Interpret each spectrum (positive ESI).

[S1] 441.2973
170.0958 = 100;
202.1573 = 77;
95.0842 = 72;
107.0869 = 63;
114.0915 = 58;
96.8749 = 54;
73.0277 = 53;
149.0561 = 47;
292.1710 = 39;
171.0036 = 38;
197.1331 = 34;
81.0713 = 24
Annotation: Best ion formula, uncertain: C26H42NaO4+. tR 9.7 min.

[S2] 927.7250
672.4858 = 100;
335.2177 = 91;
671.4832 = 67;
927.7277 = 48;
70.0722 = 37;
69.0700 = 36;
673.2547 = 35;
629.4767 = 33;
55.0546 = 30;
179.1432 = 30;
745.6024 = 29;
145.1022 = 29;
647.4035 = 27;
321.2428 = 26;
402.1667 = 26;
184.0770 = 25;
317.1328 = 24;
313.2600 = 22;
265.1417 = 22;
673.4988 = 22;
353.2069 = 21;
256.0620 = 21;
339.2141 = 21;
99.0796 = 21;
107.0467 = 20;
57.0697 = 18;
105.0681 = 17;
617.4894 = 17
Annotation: Small ions: 69.0700 C5H9+, 57.0697 C4H9+, 55.0546 C4H7+. tR 9.7 min.

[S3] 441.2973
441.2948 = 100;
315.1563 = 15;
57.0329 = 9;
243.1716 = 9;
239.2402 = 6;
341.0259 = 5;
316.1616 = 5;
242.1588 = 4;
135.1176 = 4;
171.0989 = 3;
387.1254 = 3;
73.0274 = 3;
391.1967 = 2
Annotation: C26H42NaO4+; most likely C26H42O4 as [M+Na]+. No structure assigned. Confidence 0.78. tR 9.6 min.
Assigned peaks: 441.2948 C26H42NaO4+ (precursor) | 315.1563 C17H24NaO4+ | 243.1716 C15H24NaO+ | 171.0989 C7H16NaO3+ | 135.1176 C10H15+ | 73.0274 C3H5O2+ | 57.0329 C3H5O+
Chance of each structure for C26H42O4 [M+Na]+: 30% Diisononyl phthalate, CC(C)CCCCCCOC(=O)c1ccccc1C(=O)OCCCCCCC(C)C | 6% bis(2-ethylheptyl) benzene-1,2-dicarboxylate, CCCCCC(CC)COC(=O)c1ccccc1C(=O)OCC(CC)CCCCC | 4% bis(2,5-dimethylheptyl) benzene-1,2-dicarboxylate, CCC(C)CCC(C)COC(=O)c1ccccc1C(=O)OCC(C)CCC(C)CC | 4% Bis(3,5,5-trimethylhexyl) phthalate, CC(CCOC(=O)c1ccccc1C(=O)OCCC(C)CC(C)(C)C)CC(C)(C)C | 4% CCCCC(CC)CCOC(=O)c1ccccc1C(=O)OCC(C)CCC(C)CC | 52% not listed

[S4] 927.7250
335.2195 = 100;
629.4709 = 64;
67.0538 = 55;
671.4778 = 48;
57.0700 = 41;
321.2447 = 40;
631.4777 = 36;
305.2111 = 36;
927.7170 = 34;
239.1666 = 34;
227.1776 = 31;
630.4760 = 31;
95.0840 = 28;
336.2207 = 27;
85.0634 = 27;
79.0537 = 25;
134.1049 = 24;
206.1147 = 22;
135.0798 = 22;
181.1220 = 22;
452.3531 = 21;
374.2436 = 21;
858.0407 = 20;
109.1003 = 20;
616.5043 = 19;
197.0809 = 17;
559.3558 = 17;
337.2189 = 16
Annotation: Small ions: 109.1003 C8H13+, 79.0537 C6H7+, 67.0538 C5H7+, 57.0700 C4H9+. tR 9.7 min.

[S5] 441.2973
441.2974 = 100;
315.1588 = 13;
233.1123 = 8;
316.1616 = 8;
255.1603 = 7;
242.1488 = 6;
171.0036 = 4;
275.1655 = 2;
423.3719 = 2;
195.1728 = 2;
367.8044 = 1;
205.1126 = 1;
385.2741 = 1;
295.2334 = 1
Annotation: C26H42NaO4+; most likely C26H42O4 as [M+Na]+. No structure assigned. tR 9.6 min.

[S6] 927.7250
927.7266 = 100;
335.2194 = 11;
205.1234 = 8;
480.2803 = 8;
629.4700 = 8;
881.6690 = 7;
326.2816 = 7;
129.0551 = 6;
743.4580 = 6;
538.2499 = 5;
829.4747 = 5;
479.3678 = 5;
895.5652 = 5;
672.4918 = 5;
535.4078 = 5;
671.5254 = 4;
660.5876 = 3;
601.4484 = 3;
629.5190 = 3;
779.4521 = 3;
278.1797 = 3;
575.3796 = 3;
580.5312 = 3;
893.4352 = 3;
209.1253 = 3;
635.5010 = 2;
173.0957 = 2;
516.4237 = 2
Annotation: Small ions: 129.0551 C6H9O3+. tR 9.7 min.

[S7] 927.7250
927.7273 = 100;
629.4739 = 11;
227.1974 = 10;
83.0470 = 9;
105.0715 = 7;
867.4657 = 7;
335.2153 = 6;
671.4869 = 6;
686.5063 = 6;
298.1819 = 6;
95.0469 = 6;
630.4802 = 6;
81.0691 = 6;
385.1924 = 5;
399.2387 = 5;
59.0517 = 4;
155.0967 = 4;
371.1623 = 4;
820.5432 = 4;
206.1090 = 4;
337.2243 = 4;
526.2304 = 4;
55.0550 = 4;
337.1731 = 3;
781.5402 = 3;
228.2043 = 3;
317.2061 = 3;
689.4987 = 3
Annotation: Small ions: 81.0691 C6H9+, 55.0550 C4H7+. tR 9.8 min.

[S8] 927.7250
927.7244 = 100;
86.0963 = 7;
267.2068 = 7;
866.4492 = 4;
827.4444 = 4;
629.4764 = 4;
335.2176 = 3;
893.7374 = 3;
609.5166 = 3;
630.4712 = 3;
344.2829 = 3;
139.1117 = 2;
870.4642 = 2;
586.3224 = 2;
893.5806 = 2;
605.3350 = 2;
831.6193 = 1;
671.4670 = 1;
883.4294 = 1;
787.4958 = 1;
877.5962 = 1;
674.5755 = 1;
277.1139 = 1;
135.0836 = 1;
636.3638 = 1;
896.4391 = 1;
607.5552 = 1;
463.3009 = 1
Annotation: Mass differences fit H2S to 893.7374. Small ions: 139.1117 C9H15O+, 86.0963 C5H12N+. Often a marker: 86.0963 (leucine or isoleucine immonium); isomers are possible. tR 9.7 min.

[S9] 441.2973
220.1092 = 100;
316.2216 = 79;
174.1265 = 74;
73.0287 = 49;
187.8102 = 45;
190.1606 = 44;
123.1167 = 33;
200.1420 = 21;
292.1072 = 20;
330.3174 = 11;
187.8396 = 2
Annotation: Best ion formula, uncertain: C26H42NaO4+. A better scan would help confirm this. tR 9.6 min.

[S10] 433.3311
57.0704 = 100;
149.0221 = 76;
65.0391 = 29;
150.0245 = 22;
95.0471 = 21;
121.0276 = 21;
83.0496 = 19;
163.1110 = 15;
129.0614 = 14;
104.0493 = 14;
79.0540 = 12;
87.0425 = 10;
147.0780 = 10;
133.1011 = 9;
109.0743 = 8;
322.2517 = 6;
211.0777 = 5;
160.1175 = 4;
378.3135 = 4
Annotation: C27H45O4+; most likely C27H44O4 as [M+H]+. No structure assigned. Confidence 0.75. tR 9.6 min.
Assigned peaks: 163.1110 C11H15O+ | 133.1011 C10H13+ | 121.0276 C7H5O2+ | 83.0496 C5H7O+ | 79.0540 C6H7+ | 65.0391 C5H5+ | 57.0704 C4H9+
Chance of each structure for C27H44O4 [M+H]+: 13% 2-O-decyl 1-O-nonyl benzene-1,2-dicarboxylate, CCCCCCCCCCOC(=O)c1ccccc1C(=O)OCCCCCCCCC | 9% CC(C)CCCCCCCOC(=O)c1ccccc1C(=O)OCCCCCCC(C)C | 5% 2-O-(6-methylheptyl) 1-O-undecyl benzene-1,2-dicarboxylate, CCCCCCCCCCCOC(=O)c1ccccc1C(=O)OCCCCCC(C)C | 4% 1-O-heptyl 2-O-(10-methylundecyl) benzene-1,2-dicarboxylate, CCCCCCCOC(=O)c1ccccc1C(=O)OCCCCCCCCCC(C)C | 4% 2-(17-methyloctadecoxycarbonyl)benzoic acid, CC(C)CCCCCCCCCCCCCCCCOC(=O)c1ccccc1C(=O)O | 65% not listed

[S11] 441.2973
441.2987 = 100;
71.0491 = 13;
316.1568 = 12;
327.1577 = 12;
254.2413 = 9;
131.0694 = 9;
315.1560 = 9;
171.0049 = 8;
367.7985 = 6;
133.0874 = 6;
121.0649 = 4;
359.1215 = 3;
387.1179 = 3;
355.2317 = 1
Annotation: Best ion formula, uncertain: C26H42NaO4+. Confidence 0.53. tR 9.6 min.
Assigned peaks: 441.2987 C26H42NaO4+ (precursor) | 327.1577 C18H24NaO4+ | 315.1560 C17H24NaO4+ | 131.0694 C6H11O3+ | 121.0649 C8H9O+ | 71.0491 C4H7O+
Chance of each structure for C26H42O4 [M+Na]+: 44% Diisononyl phthalate, CC(C)CCCCCCOC(=O)c1ccccc1C(=O)OCCCCCCC(C)C | 56% not listed

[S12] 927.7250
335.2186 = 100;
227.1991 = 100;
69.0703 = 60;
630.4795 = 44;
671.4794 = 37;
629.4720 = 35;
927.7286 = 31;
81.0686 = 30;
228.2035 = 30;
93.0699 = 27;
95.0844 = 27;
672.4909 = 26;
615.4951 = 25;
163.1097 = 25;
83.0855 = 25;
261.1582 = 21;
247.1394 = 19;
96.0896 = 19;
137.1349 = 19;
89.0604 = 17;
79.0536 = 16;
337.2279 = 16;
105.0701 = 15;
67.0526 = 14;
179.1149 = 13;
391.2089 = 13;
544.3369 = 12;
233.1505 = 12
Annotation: Small ions: 105.0701 C8H9+, 93.0699 C7H9+, 89.0604 C4H9O2+, 83.0855 C6H11+, 79.0536 C6H7+, 69.0703 C5H9+. Often a marker: 89.0604 (polyethylene glycol unit); isomers are possible. tR 9.8 min.

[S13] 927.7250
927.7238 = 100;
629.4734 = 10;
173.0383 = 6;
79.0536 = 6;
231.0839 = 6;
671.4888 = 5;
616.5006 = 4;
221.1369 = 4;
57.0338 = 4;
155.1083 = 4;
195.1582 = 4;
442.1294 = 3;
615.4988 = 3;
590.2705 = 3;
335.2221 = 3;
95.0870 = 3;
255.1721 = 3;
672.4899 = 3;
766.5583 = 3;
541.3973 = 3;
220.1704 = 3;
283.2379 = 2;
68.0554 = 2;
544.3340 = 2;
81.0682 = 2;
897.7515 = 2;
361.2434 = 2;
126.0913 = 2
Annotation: Small ions: 79.0536 C6H7+, 57.0338 C3H5O+. tR 9.8 min.

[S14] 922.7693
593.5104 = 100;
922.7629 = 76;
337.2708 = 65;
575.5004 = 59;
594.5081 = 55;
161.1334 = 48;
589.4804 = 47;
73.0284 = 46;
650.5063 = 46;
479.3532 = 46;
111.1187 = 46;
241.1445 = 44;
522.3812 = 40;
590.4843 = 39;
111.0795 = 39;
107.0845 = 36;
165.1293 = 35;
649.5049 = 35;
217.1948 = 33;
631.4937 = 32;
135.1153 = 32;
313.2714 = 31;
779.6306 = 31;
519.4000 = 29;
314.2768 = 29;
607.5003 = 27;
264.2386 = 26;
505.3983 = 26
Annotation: Small ions: 107.0845 C8H11+, 73.0284 C3H5O2+. tR 9.7 min.

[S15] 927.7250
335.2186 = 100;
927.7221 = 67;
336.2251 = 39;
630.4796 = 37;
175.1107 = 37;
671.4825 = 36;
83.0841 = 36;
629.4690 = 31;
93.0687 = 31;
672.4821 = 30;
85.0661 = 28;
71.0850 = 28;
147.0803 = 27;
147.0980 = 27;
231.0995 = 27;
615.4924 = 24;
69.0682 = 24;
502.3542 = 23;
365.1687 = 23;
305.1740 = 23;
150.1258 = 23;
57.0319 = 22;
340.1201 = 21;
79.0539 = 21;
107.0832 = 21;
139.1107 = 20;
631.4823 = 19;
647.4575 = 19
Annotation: Small ions: 79.0539 C6H7+, 71.0850 C5H11+. tR 9.7 min.

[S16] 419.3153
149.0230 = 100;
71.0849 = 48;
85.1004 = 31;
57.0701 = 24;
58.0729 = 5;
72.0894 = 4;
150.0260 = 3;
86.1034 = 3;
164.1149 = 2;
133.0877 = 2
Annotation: Ranked ion formulas (unconfirmed): C26H43O4+ (score 0.88, explains 66%). The first would be C26H42O4 as [M+H]+. Under C26H43O4+: fragments: 149.0230 C8H5O3+, 85.1004 C6H13+, 71.0849 C5H11+, 57.0701 C4H9+. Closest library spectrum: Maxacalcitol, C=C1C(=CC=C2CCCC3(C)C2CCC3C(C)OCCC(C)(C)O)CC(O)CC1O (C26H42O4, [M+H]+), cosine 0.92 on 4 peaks; too weak to name it. tR 9.8 min.

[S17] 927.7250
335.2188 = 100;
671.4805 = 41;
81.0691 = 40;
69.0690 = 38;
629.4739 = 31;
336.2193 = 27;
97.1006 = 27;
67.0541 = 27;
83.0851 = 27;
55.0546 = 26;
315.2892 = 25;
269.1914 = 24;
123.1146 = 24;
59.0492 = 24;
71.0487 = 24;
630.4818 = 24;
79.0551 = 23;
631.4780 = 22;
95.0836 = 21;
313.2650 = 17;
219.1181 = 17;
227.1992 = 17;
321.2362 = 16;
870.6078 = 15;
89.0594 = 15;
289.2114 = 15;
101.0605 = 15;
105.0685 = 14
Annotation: Small ions: 101.0605 C5H9O2+, 97.1006 C7H13+, 89.0594 C4H9O2+, 83.0851 C6H11+, 81.0691 C6H9+, 79.0551 C6H7+, 69.0690 C5H9+, 67.0541 C5H7+, 59.0492 C3H7O+, 55.0546 C4H7+. Often a marker: 89.0594 (polyethylene glycol unit); isomers are possible. tR 9.7 min.

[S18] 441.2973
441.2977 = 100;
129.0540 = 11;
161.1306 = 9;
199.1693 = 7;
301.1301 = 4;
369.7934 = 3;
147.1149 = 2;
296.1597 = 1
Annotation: Tentatively Maxacalcitol, C=C1C(=CC=C2CCCC3(C)C2CCC3C(C)OCCC(C)(C)O)CC(O)CC1O (C26H42O4, [M+Na]+). Confidence 0.64. tR 9.6 min.
Assigned peaks: 441.2977 C26H42NaO4+ (precursor) | 199.1693 C12H23O2+ | 129.0540 C6H9O3+
Chance of each structure for C26H42O4 [M+Na]+: 64% Maxacalcitol, C=C1C(=CC=C2CCCC3(C)C2CCC3C(C)OCCC(C)(C)O)CC(O)CC1O | 36% not listed

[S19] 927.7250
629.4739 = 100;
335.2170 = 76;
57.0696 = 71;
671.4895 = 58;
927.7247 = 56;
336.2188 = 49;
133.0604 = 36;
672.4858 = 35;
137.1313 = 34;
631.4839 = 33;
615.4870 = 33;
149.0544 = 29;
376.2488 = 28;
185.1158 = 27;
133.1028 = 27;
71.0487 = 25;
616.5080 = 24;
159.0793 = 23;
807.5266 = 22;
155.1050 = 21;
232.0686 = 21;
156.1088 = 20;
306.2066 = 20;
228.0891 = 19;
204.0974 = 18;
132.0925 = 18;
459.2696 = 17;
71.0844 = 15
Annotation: Small ions: 57.0696 C4H9+. tR 9.7 min.

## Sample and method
Sample origin: Tunicata
Instrument: 6545 Q-TOF LC/MS
Preparation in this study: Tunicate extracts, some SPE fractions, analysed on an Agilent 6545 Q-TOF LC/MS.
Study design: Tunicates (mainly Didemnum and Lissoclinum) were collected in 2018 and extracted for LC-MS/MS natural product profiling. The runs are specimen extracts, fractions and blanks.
Material: tunicate
Method: Agilent 6545 Q-TOF LC/MS
Dataset: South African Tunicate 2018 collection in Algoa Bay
